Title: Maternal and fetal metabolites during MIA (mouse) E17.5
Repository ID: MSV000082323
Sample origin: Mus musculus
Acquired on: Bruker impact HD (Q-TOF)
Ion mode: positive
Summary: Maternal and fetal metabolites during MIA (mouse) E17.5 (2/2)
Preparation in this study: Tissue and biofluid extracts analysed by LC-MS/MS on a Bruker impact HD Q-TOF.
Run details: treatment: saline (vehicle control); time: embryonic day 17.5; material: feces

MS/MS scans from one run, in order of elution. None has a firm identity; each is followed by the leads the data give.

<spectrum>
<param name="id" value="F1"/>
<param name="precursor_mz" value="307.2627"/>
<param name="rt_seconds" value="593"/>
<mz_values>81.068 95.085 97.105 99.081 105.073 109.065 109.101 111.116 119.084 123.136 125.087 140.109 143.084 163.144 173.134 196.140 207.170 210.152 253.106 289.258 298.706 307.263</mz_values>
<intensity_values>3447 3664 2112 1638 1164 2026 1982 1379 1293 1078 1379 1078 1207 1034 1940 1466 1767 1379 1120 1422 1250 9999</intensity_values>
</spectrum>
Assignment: The ion is C20H35O2+.

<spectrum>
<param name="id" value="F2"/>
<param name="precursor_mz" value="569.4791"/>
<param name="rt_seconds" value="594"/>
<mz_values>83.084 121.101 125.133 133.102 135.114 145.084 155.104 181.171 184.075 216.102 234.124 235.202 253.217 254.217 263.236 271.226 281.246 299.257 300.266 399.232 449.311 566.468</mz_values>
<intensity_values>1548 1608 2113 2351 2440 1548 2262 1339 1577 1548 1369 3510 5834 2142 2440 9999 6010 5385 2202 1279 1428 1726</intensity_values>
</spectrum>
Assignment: Low-mass fragments fit 121.101 C9H13+, 83.084 C6H11+. Formula: undetermined. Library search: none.

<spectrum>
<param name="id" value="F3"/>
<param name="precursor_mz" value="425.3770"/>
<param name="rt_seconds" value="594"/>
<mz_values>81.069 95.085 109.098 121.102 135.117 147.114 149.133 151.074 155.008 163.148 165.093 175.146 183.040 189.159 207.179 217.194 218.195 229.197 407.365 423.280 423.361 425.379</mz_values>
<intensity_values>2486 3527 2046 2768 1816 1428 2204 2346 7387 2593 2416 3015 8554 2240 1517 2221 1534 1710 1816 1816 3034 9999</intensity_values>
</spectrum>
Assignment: The ion is C30H49O+. This scan alone may not settle the call.

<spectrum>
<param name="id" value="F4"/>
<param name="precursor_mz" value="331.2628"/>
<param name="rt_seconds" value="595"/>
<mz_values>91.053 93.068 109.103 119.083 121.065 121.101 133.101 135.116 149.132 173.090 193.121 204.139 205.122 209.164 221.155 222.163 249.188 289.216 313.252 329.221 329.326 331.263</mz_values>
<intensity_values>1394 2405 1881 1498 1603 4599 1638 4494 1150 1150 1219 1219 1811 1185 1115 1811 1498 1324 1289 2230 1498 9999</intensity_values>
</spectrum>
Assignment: The ion is C22H35O2+.

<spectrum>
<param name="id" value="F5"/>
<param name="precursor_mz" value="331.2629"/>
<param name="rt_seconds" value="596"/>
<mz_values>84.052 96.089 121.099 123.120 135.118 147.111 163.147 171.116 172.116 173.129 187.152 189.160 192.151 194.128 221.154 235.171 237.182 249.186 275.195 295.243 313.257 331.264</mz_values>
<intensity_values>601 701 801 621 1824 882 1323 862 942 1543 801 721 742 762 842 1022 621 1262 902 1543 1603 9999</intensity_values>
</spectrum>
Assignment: The ion is C22H35O2+. This scan alone may not settle the call.

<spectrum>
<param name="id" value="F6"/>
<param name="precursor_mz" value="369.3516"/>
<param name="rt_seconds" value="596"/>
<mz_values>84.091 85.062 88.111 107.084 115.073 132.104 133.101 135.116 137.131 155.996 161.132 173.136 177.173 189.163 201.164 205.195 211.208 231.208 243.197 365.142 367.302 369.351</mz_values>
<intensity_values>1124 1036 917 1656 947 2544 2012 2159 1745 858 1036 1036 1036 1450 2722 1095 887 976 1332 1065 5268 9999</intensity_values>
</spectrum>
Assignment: Best ion formula, uncertain: C27H45+. This scan alone may not settle the call.

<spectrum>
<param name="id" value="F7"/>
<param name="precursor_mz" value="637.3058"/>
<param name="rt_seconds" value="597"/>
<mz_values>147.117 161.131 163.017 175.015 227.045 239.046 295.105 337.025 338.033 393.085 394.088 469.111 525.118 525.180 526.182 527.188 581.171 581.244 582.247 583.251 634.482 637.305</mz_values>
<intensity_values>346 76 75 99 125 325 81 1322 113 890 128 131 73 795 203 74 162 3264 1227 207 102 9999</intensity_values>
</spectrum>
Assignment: Best ion formula, uncertain: C33H51O8P2+.
Fragment ions: m/z 147.117 C11H15+; m/z 393.085 C15H23O8P2+; m/z 525.180 C25H35O8P2+; m/z 581.244 C29H43O8P2+; m/z 637.305 precursor
Ranked candidates for C33H50O8P2 [M+H]+: 0.29 CC(C)(C)c1ccc(OP2(=O)OCC3(CO2)COP(=O)(Oc2ccc(C(C)(C)C)cc2C(C)(C)C)OC3)c(C(C)(C)C)c1; 0.71 something else

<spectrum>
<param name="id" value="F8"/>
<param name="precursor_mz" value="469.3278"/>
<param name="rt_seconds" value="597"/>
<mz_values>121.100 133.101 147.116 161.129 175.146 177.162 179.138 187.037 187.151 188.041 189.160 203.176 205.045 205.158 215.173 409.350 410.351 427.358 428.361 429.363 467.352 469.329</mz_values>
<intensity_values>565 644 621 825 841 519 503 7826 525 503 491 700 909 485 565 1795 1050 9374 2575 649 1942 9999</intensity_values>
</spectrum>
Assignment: Best ion formula, uncertain: C28H46NaO4+. This ion alone may not settle the call.

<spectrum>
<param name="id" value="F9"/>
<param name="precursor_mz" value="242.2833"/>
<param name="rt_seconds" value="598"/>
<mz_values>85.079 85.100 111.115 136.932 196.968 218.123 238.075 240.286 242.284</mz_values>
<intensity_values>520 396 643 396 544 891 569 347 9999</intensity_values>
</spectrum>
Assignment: The ion is C16H36N+.

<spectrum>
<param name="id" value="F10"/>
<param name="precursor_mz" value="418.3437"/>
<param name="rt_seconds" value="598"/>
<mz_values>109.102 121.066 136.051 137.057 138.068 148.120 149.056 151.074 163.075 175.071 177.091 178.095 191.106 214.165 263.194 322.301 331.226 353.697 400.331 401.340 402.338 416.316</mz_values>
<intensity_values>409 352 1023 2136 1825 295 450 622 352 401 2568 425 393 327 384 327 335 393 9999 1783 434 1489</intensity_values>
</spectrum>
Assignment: Losses from the precursor: H2O to 400.331. Ranked ion formulas (unconfirmed): C25H44N3O2+ 0.14; C23H49NO3P+ 0.10. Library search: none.

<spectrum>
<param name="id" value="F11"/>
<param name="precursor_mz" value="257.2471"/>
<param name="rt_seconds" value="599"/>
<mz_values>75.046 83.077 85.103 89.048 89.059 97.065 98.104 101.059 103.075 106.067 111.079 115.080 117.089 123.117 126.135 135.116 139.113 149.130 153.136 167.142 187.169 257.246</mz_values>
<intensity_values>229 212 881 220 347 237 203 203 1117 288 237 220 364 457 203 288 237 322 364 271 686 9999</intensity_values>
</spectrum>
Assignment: The ion is C16H33O2+. Possibly formed in the source.

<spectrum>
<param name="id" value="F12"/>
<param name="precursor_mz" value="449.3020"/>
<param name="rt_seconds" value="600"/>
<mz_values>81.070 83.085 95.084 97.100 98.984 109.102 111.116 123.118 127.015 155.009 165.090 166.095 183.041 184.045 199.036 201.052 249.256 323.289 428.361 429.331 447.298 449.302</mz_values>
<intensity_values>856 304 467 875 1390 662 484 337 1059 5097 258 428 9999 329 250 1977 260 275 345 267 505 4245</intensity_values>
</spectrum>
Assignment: Best ion formula, uncertain: C23H46O6P+.
Fragment ions: m/z 81.070 C6H9+; m/z 95.084 C7H11+; m/z 97.100 C7H13+; m/z 98.984 H4O4P+; m/z 111.116 C8H15+; m/z 127.015 C2H8O4P+; m/z 155.009 C3H8O5P+; m/z 183.041 C5H12O5P+; m/z 449.302 precursor
Ranked candidates for C23H45O6P [M+H]+: 0.10 CCCCCC=CCC=CCCCCCCCCOCC(O)COP(=O)(O)OCC (in silico); 0.05 CCCCCCCCC=CCCCCCCCC1OCC(COP(=O)(OC)OC)O1; 0.85 something else

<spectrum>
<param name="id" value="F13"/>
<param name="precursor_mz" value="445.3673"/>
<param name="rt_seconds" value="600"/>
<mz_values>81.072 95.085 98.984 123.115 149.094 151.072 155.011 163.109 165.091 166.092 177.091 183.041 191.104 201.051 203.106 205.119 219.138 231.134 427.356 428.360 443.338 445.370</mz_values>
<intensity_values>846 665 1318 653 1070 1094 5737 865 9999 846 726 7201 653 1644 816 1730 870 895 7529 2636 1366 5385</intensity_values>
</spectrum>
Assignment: Losses from the precursor: H2O to 427.356. Low-mass fragments fit 95.085 C7H11+. Formula: undetermined. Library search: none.

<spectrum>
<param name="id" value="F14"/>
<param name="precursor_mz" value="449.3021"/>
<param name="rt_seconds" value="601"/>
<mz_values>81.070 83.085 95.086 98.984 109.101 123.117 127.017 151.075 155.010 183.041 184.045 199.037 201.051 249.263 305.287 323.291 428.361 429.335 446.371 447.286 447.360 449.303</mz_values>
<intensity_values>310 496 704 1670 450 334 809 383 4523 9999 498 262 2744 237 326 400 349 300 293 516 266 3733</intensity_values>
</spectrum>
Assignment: Best ion formula, uncertain: C23H46O6P+.
Fragment ions: m/z 83.085 C6H11+; m/z 95.086 C7H11+; m/z 98.984 H4O4P+; m/z 109.101 C8H13+; m/z 155.010 C3H8O5P+; m/z 183.041 C5H12O5P+; m/z 201.051 C5H14O6P+; m/z 323.291 C21H39O2+; m/z 449.303 precursor
Ranked candidates for C23H45O6P [M+H]+: 0.10 CCCCCC=CCC=CCCCCCCCCOCC(O)COP(=O)(O)OCC (in silico); 0.05 CCCCCCCCC=CCCCCCCCC1OCC(COP(=O)(OC)OC)O1; 0.85 something else

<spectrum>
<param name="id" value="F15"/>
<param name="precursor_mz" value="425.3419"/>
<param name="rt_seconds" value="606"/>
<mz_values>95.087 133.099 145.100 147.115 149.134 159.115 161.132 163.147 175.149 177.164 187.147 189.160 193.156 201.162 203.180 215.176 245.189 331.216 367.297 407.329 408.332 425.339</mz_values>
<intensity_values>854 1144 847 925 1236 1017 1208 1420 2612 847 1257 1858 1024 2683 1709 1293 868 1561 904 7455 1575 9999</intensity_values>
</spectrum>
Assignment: Best ion formula, uncertain: C29H45O2+. This scan alone may not settle the call.
Fragment ions: m/z 145.100 C11H13+; m/z 161.132 C12H17+; m/z 163.147 C12H19+; m/z 187.147 C14H19+; m/z 201.162 C15H21+; m/z 203.180 C15H23+; m/z 245.189 C17H25O+; m/z 367.297 C26H39O+; m/z 407.329 C29H43O+; m/z 425.339 precursor
